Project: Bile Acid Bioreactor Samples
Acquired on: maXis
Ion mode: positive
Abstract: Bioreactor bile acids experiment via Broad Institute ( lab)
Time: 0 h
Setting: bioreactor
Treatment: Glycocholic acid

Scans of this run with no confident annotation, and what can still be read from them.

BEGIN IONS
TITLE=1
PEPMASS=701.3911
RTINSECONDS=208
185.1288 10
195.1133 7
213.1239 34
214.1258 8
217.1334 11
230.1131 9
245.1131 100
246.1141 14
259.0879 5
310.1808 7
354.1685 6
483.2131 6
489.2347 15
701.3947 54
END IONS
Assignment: [M+Na]+ of C30H62O16; best candidate, uncertain: HO-PEG15-OH, OCCOCCOCCOCCOCCOCCOCCOCCOCCOCCOCCOCCOCCOCCOCCO. Likely class: Organooxygen compounds. Another ion of the same compound would help confirm this. (p = 0.67)

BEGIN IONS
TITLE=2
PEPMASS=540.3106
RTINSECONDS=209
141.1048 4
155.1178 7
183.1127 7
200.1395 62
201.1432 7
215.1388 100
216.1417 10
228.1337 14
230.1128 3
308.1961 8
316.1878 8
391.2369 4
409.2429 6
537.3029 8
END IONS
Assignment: Ranked ion formulas (unconfirmed): C27H46N3O6S+ (87% of fragment height). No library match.

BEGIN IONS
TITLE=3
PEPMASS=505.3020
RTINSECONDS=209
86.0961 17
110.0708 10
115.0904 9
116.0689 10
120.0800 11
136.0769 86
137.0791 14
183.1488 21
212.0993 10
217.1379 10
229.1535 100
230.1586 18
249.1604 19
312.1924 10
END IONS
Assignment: Tentatively CCC(C)C(NC(=O)C1CCCN1C(=O)C(NC(=O)C(N)Cc1ccc(O)cc1)C(C)CC)C(=O)O or a related isomer (C26H40N4O6, [M+H]+). This scan alone may not settle the call. (p = 0.52).
Peak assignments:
86.0961 C5H12N+
110.0708 C5H8N3+
120.0800 C8H10N+
136.0769 C8H10NO+
183.1488 C10H19N2O+
229.1535 C11H21N2O3+
249.1604 C14H21N2O2+
312.1924 C15H26N3O4+
Possible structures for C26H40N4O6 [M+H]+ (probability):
CCC(C)C(NC(=O)C1CCCN1C(=O)C(NC(=O)C(N)Cc1ccc(O)cc1)C(C)CC)C(=O)O: 0.34
CCC(C)C(NC(=O)C1CCCN1C(=O)C(CC(C)C)NC(=O)C(N)Cc1ccc(O)cc1)C(=O)O (in silico): 0.03
not listed: 0.63

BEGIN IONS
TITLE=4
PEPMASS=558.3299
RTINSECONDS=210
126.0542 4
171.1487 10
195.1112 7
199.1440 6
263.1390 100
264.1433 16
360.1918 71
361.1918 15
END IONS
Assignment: Likely CC(C)C(N)C(=O)NC(C(=O)N1CCCC1C(=O)N1CCCC1C(=O)NC(Cc1ccccc1)C(=O)O)C(C)C or a close isomer (C29H43N5O6, [M+H]+). Likely class: Polypeptides. (p = 0.78).
Peak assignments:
171.1487 C9H19N2O+
199.1440 C10H19N2O2+
263.1390 C14H19N2O3+
361.1918 C18H25N4O4+
Possible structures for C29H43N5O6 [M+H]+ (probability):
CC(C)C(N)C(=O)NC(C(=O)N1CCCC1C(=O)N1CCCC1C(=O)NC(Cc1ccccc1)C(=O)O)C(C)C: 0.78
not listed: 0.22

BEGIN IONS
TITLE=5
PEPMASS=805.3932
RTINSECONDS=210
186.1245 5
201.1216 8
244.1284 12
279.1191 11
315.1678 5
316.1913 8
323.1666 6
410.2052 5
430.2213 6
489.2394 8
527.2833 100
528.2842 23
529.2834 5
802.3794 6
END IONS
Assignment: Likely formula C37H56N8O10S ([M+H]+, ion C37H57N8O10S+). This scan alone may not settle the call. (p = 0.77).
Peak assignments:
186.1245 C8H16N3O2+
Possible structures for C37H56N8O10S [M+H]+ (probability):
CSCCC(N)C(=O)NC(Cc1ccccc1)C(=O)N1CCCC1C(=O)N1CCCC1C(=O)NC(CCC(N)=O)C(=O)NC(CO)C(=O)NC(C(=O)O)C(C)C (in silico): 0.15
not listed: 0.85

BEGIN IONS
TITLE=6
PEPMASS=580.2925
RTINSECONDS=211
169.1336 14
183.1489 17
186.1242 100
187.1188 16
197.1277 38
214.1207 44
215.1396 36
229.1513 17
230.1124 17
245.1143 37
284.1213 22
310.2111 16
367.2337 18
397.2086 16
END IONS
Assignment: Formula: undetermined. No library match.

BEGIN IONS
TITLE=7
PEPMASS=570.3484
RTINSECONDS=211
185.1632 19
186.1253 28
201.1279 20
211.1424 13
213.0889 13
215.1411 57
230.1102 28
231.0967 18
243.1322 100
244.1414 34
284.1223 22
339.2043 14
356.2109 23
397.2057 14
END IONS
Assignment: Formula: undetermined. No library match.

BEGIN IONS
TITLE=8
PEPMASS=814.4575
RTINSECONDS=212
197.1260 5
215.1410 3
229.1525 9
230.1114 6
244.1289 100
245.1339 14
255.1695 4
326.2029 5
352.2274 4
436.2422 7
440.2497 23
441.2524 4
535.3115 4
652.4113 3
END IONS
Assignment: Likely formula C37H63N7O13 ([M+H]+, ion C37H64N7O13+). (p = 0.74).
Peak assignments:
197.1260 C5H17N4O4+
229.1525 C11H21N2O3+
326.2029 C11H28N5O6+

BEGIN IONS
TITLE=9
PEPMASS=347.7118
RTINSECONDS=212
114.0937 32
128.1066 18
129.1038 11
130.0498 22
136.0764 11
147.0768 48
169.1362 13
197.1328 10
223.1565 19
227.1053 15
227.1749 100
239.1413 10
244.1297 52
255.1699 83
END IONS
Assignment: Formula: undetermined. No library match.

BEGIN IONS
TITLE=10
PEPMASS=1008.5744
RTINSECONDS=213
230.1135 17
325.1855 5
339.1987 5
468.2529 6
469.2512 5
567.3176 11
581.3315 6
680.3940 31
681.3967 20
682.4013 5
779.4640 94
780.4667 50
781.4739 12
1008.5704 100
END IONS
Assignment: Tentatively CCC(C)C(NC(=O)C(CCC(=O)O)NC(=O)C(CC(C)C)NC(=O)C(CCC(N)=O)NC(=O)C1CCCN1C(=O)C(N)C(C)C)C(=O)NC(C(=O)N1CCCC1C(=O)NC(CC(N)=O)C(=O)O)C(C)C or a related isomer (C46H77N11O14, [M+H]+). (p = 0.61).
Possible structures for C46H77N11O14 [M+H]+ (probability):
CCC(C)C(NC(=O)C(CCC(=O)O)NC(=O)C(CC(C)C)NC(=O)C(CCC(N)=O)NC(=O)C1CCCN1C(=O)C(N)C(C)C)C(=O)NC(C(=O)N1CCCC1C(=O)NC(CC(N)=O)C(=O)O)C(C)C: 0.61
not listed: 0.39

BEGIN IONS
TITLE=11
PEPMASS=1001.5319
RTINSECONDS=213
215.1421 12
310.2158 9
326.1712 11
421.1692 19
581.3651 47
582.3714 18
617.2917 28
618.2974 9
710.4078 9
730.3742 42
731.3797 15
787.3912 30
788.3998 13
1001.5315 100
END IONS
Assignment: Tentatively CC(C)CC(NC(=O)C(NC(=O)C1CCCN1C(=O)C(CCC(=O)O)NC(=O)C(CCC(N)=O)NC(=O)C(N)Cc1ccc(O)cc1)C(C)C)C(=O)NCC(=O)N1CCCC1C(=O)NC(C(=O)O)C(C)C or a related isomer (C47H72N10O14, [M+H]+). (p = 0.51).
Possible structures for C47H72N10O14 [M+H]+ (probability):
CC(C)CC(NC(=O)C(NC(=O)C1CCCN1C(=O)C(CCC(=O)O)NC(=O)C(CCC(N)=O)NC(=O)C(N)Cc1ccc(O)cc1)C(C)C)C(=O)NCC(=O)N1CCCC1C(=O)NC(C(=O)O)C(C)C: 0.43
not listed: 0.57

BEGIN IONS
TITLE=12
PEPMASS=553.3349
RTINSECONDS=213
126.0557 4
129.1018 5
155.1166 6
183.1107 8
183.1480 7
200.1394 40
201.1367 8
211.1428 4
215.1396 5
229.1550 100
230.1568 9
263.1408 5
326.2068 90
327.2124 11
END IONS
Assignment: Likely formula C26H44N6O7 ([M+H]+, ion C26H45N6O7+). Likely class: Polypeptides. This scan alone may not settle the call. (p = 0.93).
Peak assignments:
126.0557 C6H8NO2+
129.1018 C6H13N2O+
183.1107 C4H15N4O4+
200.1394 C9H18N3O2+
215.1396 C10H19N2O3+
229.1550 C11H21N2O3+
Possible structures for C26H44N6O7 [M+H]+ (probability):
CCC(C)C(NC(=O)C(N)CC(N)=O)C(=O)N1CCCC1C(=O)N1CCCC1C(=O)NC(CC(C)C)C(=O)O: 0.30
CCC(C)C(NC(=O)C1CCCN1C(=O)C1CCCN1C(=O)C(NC(=O)C(N)CC(N)=O)C(C)CC)C(=O)O (in silico): 0.07
not listed: 0.63

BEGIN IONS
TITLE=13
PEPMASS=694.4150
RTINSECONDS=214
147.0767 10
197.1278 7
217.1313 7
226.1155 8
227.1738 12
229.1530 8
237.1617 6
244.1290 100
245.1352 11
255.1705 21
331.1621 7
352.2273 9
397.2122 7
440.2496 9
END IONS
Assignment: Likely formula C33H55N7O9 ([M+H]+, ion C33H56N7O9+). (p = 0.72).
Peak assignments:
147.0767 C5H11N2O3+
197.1278 C10H17N2O2+
217.1313 C8H17N4O3+
226.1155 C5H16N5O5+
227.1738 C12H23N2O2+
229.1530 C11H21N2O3+
255.1705 C13H23N2O3+

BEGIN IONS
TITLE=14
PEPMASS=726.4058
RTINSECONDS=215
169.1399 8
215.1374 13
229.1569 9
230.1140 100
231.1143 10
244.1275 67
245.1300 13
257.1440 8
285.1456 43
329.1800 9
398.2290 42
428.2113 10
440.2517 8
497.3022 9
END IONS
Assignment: Tentative composition C33H56N7O11+. (p = 0.59).
Peak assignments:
231.1143 C13H15N2O2+
257.1440 C7H21N4O6+

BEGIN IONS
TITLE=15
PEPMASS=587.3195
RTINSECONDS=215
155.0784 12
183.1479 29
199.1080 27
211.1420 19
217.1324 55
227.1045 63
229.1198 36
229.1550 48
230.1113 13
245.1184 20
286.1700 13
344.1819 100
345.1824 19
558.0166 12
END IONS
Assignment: Formula: undetermined. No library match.
